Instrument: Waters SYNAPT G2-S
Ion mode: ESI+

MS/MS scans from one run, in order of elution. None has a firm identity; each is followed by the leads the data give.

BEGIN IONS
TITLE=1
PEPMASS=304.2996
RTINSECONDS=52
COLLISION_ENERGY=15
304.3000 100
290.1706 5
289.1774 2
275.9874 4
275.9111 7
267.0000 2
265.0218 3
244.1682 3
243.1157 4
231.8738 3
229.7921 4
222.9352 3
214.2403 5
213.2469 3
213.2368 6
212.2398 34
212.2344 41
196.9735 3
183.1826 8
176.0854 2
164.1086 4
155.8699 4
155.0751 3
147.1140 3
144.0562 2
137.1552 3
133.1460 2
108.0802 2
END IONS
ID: Best ion formula, uncertain: C21H38N+.

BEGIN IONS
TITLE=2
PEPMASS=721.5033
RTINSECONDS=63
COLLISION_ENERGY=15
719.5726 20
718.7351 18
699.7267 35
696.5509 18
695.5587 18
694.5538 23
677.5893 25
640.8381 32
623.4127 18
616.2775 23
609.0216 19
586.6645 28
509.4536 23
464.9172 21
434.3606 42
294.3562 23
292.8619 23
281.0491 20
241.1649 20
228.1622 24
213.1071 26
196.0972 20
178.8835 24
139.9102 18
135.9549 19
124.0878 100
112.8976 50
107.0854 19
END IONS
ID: Fragments with one fitting formula: 107.0854 C8H11+. No confident formula. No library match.

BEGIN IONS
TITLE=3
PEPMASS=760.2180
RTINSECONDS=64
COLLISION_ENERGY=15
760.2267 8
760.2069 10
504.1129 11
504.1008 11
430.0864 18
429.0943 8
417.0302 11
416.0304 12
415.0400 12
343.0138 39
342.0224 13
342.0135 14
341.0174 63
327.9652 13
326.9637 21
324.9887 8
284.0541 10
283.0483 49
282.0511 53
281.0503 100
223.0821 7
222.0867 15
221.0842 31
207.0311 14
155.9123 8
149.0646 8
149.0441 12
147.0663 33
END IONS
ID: Reads as siloxane background ion. Confidence 0.95.

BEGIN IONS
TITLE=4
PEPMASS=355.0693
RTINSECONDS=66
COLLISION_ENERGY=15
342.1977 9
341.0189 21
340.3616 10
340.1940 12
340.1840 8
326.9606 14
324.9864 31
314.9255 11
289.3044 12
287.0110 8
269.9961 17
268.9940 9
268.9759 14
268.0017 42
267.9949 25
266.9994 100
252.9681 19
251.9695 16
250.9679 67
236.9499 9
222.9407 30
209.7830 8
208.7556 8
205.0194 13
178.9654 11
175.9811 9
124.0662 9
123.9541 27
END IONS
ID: No confident formula. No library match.

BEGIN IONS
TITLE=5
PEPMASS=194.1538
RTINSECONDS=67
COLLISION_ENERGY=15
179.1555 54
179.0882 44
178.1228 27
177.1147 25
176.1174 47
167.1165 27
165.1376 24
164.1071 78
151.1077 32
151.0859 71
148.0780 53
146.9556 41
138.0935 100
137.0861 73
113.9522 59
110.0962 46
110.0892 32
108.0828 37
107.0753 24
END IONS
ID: Best ion formula, uncertain: C12H20NO+. Some main peaks are unassigned, so the spectrum may be mixed.

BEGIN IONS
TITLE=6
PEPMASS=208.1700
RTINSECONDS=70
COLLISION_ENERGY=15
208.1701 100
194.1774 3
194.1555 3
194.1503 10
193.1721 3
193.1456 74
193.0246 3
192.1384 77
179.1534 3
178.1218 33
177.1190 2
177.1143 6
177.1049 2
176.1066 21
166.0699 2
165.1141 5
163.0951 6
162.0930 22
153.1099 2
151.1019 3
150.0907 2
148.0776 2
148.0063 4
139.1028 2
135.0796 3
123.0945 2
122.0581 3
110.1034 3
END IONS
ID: Best ion formula, uncertain: C13H22NO+. This scan alone may not settle the call.

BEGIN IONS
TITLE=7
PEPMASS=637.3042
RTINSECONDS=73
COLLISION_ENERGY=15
637.3043 38 C33H51O8P2+ precursor
583.2477 5
582.2451 29
581.2418 100 C29H43O8P2+ loss of C4H8
527.1854 2
526.1825 13
525.1794 51 C25H35O8P2+
470.1205 3
469.1172 14 C21H27O8P2+
413.0539 3
394.0890 3
393.0858 21 C15H23O8P2+
339.0289 1
338.0263 6
337.0234 54 C11H15O8P2+
295.1094 1
239.0468 5 C11H12O4P+
227.0470 3
175.0155 2
163.0160 3
147.1173 8 C11H15+
141.0703 3
END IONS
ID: Best ion formula, uncertain: C33H51O8P2+. Confidence 0.58.
Structure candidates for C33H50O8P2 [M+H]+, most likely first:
  CC(C)(C)c1ccc(OP2(=O)OCC3(CO2)COP(=O)(Oc2ccc(C(C)(C)C)cc2C(C)(C)C)OC3)c(C(C)(C)C)c1, p=45%
  something else, p=55%

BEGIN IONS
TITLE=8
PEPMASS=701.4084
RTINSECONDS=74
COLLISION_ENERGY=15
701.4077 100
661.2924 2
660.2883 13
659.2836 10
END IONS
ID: Composition C42H63KO4P+; not identified further. Another ion of the same compound would help confirm this.

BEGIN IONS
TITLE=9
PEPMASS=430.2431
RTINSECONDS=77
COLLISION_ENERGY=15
430.2426 15 C21H36NO8+ precursor
416.2312 1
402.2153 2
388.2017 1
376.2035 1
298.2033 1
264.1332 1
242.1402 5 C12H20NO4+
230.1310 2
218.1282 1
217.1263 9
216.1233 100 C10H18NO4+
211.0920 2
210.0866 3
185.1076 2
176.0917 2
160.0683 3
159.0658 45 C7H11O4+
139.0502 1
128.1089 1
127.0505 2
124.1198 1
123.1175 13 C9H15+
115.0395 11 C5H7O3+
102.0920 11 C5H12NO+
100.0483 2
END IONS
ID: [M+H]+ of C21H35NO8; best candidate, uncertain: COC(=O)CCC(=O)OCCN1C(C)(C)CC(OC(=O)CCC(=O)OC)CC1(C)C. Confidence 0.52.
Structure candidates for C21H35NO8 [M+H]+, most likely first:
  COC(=O)CCC(=O)OCCN1C(C)(C)CC(OC(=O)CCC(=O)OC)CC1(C)C, p=52%
  something else, p=48%

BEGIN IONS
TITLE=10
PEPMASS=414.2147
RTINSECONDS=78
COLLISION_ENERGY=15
414.2146 100 C21H33KN3O3+ precursor
397.3286 1
396.3260 7
326.9666 2
271.2037 2 C14H27N2O3+
253.1956 2 C19H25+
248.1036 2 C12H14N3O3+
197.1315 1
185.1323 1
171.1174 1
169.1029 1
165.0487 1
161.1330 1
159.1185 1
157.1004 1
155.0871 1
147.1175 1
145.1007 2 C11H13+
133.0660 1
126.1280 1
121.0659 1
120.0887 3
119.0859 34 C9H11+
117.0706 2 C9H9+
117.0674 1
107.0851 1
105.0700 2 C8H9+
103.0551 2 C8H7+
END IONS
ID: Best ion formula, uncertain: C21H33KN3O3+. Another ion of the same compound would help confirm this. Confidence 0.74.

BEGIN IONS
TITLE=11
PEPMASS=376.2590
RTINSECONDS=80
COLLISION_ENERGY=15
376.2586 100 C21H34N3O3+ precursor
343.2278 1
303.1878 9
302.1849 30
295.1956 1
293.2095 2
293.1860 13 C16H25N2O3+ loss of C5H9N
292.2020 13 C16H26N3O2+ loss of C5H8O
276.1813 3
275.1761 14 C16H23N2O2+
275.1695 4
260.1520 3
219.1164 4
219.1097 2
218.1255 6
211.1477 1
210.1318 3
209.1293 13 C11H17N2O2+
208.1437 2
191.1223 1
185.1325 2 C14H17+
182.1022 2
145.1024 2 C11H13+
131.0843 1
126.0577 3
126.0525 1
125.0717 3 C6H9N2O+
117.0714 2
END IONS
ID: Best ion formula, uncertain: C21H34N3O3+. This scan alone may not settle the call. Confidence 0.72.

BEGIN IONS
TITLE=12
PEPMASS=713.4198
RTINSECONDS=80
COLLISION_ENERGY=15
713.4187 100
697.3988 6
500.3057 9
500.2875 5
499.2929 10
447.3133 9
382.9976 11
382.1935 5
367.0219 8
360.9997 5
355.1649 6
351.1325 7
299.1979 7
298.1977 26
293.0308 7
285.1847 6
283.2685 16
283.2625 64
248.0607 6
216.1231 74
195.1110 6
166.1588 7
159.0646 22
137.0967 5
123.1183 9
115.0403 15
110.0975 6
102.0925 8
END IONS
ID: Fragments with one fitting formula: 166.1588 C11H20N+, 137.0967 C9H13O+, 110.0975 C7H12N+. No confident formula. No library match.

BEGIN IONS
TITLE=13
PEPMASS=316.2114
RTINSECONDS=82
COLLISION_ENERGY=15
316.2112 34 C16H30NO5+ precursor
261.3092 2
243.1101 2
242.1402 2
218.1239 1
217.1265 13
216.1230 100 C10H18NO4+
201.1266 1
184.1699 3
177.0964 1
176.0928 9 C7H14NO4+
165.0524 2
161.0691 1
160.0692 4
159.0656 47 C7H11O4+
157.1010 1
147.1172 2
144.0660 3
131.0864 2
128.1075 4
126.0553 5 C6H8NO2+
123.1181 16 C9H15+
116.0581 1
115.0393 17 C5H7O3+
105.0703 3
103.0970 2
102.0918 52 C5H12NO+
100.0474 2
END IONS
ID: Ion C16H30NO5+, likely [M+H]+ of C16H29NO5; structure open. Confidence 0.78.
Structure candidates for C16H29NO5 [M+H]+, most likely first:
  COC(=O)CCC(=O)OCCN1C(C)(C)CC(O)CC1(C)C, p=57%
  something else, p=43%

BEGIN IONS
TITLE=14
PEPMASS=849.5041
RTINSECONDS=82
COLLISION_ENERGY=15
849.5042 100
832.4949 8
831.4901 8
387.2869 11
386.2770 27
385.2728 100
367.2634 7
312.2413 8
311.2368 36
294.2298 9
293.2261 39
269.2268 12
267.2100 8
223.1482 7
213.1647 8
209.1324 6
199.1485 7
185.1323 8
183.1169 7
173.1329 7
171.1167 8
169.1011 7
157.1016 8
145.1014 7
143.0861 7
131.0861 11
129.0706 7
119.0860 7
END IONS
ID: Fragments with one fitting formula: 173.1329 C13H17+, 171.1167 C13H15+, 169.1011 C13H13+, 157.1016 C12H13+, 145.1014 C11H13+, 143.0861 C11H11+, 131.0861 C10H11+, 129.0706 C10H9+, 119.0860 C9H11+. No confident formula. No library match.

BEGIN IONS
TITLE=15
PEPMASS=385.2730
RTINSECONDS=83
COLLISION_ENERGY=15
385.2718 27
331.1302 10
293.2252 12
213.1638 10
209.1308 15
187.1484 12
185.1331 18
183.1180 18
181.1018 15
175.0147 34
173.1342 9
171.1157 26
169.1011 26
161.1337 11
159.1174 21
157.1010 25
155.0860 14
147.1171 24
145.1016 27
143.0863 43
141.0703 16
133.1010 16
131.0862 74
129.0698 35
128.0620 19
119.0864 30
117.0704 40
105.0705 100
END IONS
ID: Candidate ion formulas, none certain: C25H37O3+ 0.85. If C25H37O3+: main product ions: 213.1638 C16H21+, 187.1484 C14H19+, 185.1331 C14H17+, 183.1180 C14H15+, 181.1018 C14H13+, 169.1011 C13H13+, 161.1337 C12H17+, 159.1174 C12H15+, 157.1010 C12H13+, 155.0860 C12H11+, 147.1171 C11H15+, 145.1016 C11H13+, 143.0863 C11H11+, 141.0703 C11H9+, 133.1010 C10H13+, 131.0862 C10H11+, 129.0698 C10H9+, 119.0864 C9H11+, 117.0704 C9H9+, 105.0705 C8H9+. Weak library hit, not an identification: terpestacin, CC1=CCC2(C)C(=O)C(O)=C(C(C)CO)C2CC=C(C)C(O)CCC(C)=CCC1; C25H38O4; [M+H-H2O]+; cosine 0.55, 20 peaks. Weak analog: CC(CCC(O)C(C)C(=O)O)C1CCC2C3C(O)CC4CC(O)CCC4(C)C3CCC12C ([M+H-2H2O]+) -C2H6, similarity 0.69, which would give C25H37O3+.

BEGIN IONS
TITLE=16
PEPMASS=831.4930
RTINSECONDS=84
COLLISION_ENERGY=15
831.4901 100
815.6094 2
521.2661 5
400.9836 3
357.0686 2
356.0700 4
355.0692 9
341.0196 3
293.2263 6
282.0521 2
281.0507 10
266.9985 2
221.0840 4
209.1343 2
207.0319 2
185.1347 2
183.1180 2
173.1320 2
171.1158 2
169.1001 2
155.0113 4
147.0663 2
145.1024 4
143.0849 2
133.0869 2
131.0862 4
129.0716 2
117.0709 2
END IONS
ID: Fragments with one fitting formula: 145.1024 C11H13+, 133.0869 C6H13O3+, 131.0862 C10H11+, 117.0709 C9H9+. Often a marker: 133.0869 (polyethylene glycol unit); isomers are possible. No confident formula. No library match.

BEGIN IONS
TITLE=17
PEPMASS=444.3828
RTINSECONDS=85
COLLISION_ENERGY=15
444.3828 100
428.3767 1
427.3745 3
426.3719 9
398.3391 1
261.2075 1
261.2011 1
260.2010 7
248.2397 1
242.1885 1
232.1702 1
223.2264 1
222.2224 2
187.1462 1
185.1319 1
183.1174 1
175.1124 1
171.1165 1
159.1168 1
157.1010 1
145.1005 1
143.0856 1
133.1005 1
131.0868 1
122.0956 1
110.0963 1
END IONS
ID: Best ion formula, uncertain: C29H50NO2+. This scan alone may not settle the call.

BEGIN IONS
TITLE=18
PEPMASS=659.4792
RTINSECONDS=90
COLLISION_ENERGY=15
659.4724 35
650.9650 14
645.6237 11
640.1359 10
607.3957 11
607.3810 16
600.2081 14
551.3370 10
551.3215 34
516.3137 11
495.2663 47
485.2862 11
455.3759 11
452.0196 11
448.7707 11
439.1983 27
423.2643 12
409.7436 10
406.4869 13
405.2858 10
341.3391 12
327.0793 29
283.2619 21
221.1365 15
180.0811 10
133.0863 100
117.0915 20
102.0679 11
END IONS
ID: Fragments with one fitting formula: 133.0863 C6H13O3+, 117.0915 C6H13O2+. Often a marker: 133.0863 (polyethylene glycol unit); isomers are possible. No confident formula. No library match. The spectrum may be mixed.

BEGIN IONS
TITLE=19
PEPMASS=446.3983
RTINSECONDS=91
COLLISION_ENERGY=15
446.3984 100 C29H52NO2+ precursor
430.3963 1
429.3908 3
428.3893 8 C29H50NO+ loss of H2O
289.2169 1 C19H29O2+
274.2199 1
271.2048 2
263.2185 1
262.2544 1 C18H32N+
262.2166 6 C17H28NO+
253.1932 1
234.1857 1 C15H24NO+
223.2242 1
222.2221 3 C15H28N+
222.1876 1
188.1511 1
187.1475 1
159.1175 1 C12H15+
147.1187 1
145.1039 1
145.0999 1
143.0857 1 C11H11+
136.1115 1
131.0863 1 C10H11+
119.0857 1 C9H11+
110.0969 1 C7H12N+
107.0867 1 C8H11+
105.0701 1 C8H9+
END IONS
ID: Best ion formula, uncertain: C29H52NO2+. This scan alone may not settle the call. Confidence 0.81.
